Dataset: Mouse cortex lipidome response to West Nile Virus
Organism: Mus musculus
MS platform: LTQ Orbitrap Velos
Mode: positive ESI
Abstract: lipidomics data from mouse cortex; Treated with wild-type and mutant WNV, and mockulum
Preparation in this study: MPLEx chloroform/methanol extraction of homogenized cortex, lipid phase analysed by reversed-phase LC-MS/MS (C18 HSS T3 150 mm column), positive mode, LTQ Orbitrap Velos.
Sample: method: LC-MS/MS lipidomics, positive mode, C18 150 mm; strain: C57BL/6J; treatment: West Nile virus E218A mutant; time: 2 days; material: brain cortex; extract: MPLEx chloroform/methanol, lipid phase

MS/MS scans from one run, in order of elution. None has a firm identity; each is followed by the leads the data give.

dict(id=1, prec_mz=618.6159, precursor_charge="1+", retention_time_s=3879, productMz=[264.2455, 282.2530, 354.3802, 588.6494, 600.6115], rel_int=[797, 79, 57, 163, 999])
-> Reads as inorganic or metal-containing ion. A better scan would help confirm this.

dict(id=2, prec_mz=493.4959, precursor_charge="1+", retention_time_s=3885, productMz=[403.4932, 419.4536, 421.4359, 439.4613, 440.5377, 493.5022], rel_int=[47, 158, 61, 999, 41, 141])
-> Tentative composition C33H65O2+. This ion alone may not settle the call.

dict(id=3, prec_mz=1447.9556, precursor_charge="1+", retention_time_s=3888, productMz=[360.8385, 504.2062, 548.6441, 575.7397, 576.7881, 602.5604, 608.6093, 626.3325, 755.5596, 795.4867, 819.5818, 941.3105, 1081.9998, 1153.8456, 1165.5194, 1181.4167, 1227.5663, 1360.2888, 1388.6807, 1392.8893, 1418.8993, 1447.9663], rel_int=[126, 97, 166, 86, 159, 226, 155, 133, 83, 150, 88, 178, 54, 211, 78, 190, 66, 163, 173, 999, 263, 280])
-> Tentative composition C81H141O17P2+. This ion alone may not settle the call. Some main peaks are unassigned, so the spectrum may be mixed.
